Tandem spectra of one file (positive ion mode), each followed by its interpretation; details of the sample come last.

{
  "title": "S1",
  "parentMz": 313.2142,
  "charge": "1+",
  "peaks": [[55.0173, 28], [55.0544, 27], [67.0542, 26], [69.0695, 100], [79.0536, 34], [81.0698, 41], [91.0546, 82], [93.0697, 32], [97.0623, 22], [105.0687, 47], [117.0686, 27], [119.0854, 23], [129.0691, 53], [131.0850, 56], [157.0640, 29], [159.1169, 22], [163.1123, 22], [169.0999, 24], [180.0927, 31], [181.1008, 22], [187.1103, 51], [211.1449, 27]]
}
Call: Tentative composition C19H30NaO2+. Eluted at 274 s.
Chance of each structure for C19H30O2 [M+Na]+: 0.09 androst-5-en-3beta,17beta-diol, CC12CCC(O)CC1=CCC1C2CCC2(C)C(O)CCC12; 0.07 Dihydrotestosterone, CC12CCC3C(CCC4CC(=O)CCC43C)C1CCC2O; 0.06 Androsterone, CC12CCC3C(CCC4CC(O)CCC43C)C1CCC2=O; 0.03 4-Androstenediol, CC12CCC(O)C=C1CCC1C2CCC2(C)C(O)CCC12; 0.75 not listed

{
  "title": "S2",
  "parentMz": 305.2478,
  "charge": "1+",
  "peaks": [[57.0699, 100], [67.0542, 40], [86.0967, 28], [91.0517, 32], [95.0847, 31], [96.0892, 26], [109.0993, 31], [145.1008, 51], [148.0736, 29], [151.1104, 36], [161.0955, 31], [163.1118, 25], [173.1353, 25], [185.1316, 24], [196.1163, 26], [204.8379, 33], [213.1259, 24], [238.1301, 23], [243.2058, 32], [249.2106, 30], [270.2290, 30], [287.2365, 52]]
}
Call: Precursor loses H2O to 287.2365. Small ions: 145.1008 C11H13+, 67.0542 C5H7+, 57.0699 C4H9+. Formula: undetermined. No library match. Eluted at 269 s.

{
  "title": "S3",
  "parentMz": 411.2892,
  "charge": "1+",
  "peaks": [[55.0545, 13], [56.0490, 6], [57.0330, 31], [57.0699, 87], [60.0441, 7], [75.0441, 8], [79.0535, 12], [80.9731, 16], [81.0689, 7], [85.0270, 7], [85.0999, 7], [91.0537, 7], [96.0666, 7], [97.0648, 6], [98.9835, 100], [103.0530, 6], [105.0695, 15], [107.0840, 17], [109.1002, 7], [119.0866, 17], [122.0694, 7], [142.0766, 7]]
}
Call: Small ions: 105.0695 C8H9+, 57.0699 C4H9+, 57.0330 C3H5O+. Formula: undetermined. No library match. Eluted at 229 s.

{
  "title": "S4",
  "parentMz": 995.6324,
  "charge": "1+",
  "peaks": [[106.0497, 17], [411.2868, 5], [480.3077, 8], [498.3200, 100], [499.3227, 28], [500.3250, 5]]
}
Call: Tentative composition C46H97N2O16P2+. This ion alone may not settle the call. Eluted at 213 s.

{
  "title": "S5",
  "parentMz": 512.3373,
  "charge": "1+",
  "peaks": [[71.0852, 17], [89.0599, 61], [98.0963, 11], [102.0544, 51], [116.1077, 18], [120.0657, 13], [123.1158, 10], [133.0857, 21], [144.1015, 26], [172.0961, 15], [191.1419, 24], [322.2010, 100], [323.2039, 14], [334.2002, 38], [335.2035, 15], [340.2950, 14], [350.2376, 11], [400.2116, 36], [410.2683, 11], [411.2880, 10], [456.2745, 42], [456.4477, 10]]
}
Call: Precursor loses C4H8 to 456.2745. Tentative composition C31H46NO5+. Eluted at 239 s.

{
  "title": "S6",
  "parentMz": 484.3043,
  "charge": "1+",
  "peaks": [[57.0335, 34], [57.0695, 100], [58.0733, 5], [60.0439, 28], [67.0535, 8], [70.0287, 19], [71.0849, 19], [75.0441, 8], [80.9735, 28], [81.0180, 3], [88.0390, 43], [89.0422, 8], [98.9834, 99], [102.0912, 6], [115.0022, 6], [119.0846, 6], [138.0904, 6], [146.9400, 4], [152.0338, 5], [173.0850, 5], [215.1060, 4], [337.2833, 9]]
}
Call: Likely the lipid LPS O-16:0 (C22H46NO8P, [M+H]+). Eluted at 233 s.

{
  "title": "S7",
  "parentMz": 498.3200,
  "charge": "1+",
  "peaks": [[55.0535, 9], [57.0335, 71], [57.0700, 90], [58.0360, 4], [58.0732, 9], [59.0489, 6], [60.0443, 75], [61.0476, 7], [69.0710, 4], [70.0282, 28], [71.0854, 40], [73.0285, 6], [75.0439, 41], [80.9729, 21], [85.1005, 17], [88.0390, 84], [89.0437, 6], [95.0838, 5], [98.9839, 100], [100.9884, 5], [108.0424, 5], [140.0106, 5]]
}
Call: Tentatively the lipid LPS O-17:0 (C23H48NO8P, [M+H]+). Eluted at 254 s.

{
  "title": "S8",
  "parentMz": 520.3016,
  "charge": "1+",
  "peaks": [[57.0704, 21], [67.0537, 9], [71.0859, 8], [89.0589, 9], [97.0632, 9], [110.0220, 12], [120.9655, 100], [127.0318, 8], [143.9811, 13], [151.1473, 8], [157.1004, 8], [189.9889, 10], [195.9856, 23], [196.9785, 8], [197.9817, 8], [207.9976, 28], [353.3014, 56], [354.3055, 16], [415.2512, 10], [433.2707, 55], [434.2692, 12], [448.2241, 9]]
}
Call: The ion is C23H48NNaO8P+. Likely class: Glycerophospholipids. This scan alone may not settle the call. Eluted at 221 s.

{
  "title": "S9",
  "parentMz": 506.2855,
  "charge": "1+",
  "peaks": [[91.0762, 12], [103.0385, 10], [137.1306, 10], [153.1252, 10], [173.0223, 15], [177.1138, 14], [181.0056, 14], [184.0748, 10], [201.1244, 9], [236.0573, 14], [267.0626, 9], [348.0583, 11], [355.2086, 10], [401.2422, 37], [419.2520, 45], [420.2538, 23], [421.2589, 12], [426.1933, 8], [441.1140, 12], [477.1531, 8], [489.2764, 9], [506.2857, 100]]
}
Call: Small ions: 103.0385 C4H7O3+. Formula: undetermined. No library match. Eluted at 239 s.

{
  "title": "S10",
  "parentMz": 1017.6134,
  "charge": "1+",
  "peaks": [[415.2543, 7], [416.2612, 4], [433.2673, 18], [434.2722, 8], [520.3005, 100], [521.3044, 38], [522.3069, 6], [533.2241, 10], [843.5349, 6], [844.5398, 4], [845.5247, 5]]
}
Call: The ion is C46H96N2NaO16P2+. This ion alone may not settle the call. Some main peaks are unassigned, so the spectrum may be mixed. Eluted at 215 s.

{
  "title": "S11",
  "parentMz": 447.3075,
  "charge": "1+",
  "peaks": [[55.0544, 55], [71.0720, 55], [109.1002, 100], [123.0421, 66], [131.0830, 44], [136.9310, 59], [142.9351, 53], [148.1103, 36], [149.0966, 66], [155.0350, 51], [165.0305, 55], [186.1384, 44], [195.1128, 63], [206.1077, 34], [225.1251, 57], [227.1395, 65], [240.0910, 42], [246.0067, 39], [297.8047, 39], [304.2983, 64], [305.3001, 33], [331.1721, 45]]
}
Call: Small ions: 149.0966 C10H13O+, 55.0544 C4H7+. Formula: undetermined. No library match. Eluted at 204 s.

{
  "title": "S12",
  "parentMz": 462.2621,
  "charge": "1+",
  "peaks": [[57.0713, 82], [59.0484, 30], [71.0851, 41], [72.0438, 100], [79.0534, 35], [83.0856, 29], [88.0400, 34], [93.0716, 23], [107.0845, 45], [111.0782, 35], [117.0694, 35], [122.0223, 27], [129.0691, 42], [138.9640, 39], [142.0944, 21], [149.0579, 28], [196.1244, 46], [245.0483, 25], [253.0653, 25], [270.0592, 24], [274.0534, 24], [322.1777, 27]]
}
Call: Small ions: 129.0691 C10H9+, 72.0438 C3H6NO+, 71.0851 C5H11+. Formula: undetermined. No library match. Eluted at 278 s.

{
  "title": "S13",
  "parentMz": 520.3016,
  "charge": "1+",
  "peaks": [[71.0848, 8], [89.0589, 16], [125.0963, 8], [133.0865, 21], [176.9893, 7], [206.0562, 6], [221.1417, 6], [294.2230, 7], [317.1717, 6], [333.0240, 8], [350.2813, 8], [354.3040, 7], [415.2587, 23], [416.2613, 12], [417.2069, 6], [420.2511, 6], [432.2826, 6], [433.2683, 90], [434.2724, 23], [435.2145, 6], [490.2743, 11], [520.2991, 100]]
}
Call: Tentatively the lipid LPS O-17:0 (C23H48NO8P, [M+Na]+). Eluted at 260 s.

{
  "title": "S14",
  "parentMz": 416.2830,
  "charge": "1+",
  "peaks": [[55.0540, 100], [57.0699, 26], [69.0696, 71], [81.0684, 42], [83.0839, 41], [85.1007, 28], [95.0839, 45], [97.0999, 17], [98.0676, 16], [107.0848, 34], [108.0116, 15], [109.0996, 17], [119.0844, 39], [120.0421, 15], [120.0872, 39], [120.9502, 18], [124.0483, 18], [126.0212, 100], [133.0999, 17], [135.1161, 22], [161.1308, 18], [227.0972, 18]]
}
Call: Tentatively the lipid FA 20:2 amide of taurine (C22H41NO4S, [M+H]+). Eluted at 269 s.

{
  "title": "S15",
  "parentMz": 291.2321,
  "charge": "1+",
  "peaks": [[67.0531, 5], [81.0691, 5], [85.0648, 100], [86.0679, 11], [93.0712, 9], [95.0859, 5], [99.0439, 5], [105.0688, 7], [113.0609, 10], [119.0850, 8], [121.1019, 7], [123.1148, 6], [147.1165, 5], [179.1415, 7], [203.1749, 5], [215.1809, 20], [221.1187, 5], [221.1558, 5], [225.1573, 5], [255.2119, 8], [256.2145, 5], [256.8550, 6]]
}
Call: Ion C19H31O2+, likely [M+H]+ of C19H30O2; structure open. Eluted at 273 s.

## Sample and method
Species: Tunicata
Mass spectrometer: 6545 Q-TOF LC/MS
Preparation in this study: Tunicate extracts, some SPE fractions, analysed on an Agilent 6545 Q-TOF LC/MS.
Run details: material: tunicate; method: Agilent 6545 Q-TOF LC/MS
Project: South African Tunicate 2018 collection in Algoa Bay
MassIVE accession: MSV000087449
